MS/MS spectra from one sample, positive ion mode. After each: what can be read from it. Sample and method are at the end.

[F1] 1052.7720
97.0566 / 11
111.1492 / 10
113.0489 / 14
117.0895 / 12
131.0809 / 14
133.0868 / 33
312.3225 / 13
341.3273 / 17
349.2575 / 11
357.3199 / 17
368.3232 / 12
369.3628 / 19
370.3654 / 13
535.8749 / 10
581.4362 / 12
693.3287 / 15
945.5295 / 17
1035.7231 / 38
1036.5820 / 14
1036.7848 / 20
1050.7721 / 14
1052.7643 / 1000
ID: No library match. No confident formula. Fragments with one fitting formula: 133.0868 C6H13O3+, 131.0809 C5H11N2O2+. Retention 32.3 min.

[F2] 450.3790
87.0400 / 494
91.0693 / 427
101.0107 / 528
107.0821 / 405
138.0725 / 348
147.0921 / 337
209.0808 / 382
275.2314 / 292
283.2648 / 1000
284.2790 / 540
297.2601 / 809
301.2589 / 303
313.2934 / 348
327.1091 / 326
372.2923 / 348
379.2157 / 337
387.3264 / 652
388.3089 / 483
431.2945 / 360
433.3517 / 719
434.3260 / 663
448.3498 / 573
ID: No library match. No confident formula. Mass differences fit NH3 to 433.3517. Retention 32.4 min.

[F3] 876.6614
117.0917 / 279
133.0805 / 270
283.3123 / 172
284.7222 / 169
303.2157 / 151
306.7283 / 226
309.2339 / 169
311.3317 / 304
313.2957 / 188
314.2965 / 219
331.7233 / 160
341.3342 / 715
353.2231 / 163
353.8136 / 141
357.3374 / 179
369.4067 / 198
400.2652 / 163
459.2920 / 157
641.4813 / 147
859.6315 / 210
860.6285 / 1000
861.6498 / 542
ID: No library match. No confident formula. Mass differences fit NH3 to 859.6315. Fragments with one fitting formula: 117.0917 C6H13O2+. Retention 32.5 min.

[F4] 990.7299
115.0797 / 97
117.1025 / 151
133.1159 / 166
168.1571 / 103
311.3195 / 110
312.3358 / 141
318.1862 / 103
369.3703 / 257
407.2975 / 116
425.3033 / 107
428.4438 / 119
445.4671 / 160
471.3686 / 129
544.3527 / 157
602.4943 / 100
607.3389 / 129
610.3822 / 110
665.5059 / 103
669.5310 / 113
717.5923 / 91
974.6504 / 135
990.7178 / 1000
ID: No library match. No confident formula. Fragments with one fitting formula: 117.1025 C5H13N2O+. Retention 32.6 min.

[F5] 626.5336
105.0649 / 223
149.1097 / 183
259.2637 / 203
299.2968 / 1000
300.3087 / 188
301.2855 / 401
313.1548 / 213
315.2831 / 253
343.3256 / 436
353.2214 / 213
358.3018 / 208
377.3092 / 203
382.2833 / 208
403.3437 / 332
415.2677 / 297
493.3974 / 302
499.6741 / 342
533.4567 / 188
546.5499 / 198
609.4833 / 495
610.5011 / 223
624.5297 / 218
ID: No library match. No confident formula. Fragments with one fitting formula: 105.0649 C3H9N2O2+. Retention 33.5 min.

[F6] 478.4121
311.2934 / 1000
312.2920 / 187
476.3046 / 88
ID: Ion formula C26H56NO6+; adduct and structure open. Some main peaks are unassigned, so the spectrum may be mixed. Retention 33.6 min.

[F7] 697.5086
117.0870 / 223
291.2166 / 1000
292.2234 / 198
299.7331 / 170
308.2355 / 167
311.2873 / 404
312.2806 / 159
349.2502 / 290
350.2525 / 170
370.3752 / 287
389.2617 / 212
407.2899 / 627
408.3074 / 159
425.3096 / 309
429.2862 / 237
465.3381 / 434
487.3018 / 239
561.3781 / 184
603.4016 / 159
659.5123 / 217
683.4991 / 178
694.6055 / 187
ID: Tentative composition C42H70N2O4P+. Another ion of the same compound would help confirm this. Retention 34.1 min.

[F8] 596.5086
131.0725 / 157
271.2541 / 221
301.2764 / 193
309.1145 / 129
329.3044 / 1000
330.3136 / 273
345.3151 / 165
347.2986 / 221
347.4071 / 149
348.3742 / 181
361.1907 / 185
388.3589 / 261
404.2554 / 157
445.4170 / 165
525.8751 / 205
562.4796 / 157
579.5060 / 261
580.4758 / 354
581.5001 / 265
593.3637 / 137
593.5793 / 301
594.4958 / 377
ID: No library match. Tentative formulas, best first: C36H70NO3S+, score 0.45. Retention 34.3 min.

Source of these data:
Source: Niallia circulans
Instrument: micrOTOF-Q II
Preparation in this study: Cultivation in A1 liquid medium, ethyl acetate extraction, LC-MS on micrOTOF-Q II.
This injection: extract: ethyl acetate; material: culture extract; medium: A1 liquid medium
Title: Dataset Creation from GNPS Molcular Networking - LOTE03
Tags: Marine, Bacteria
Accession: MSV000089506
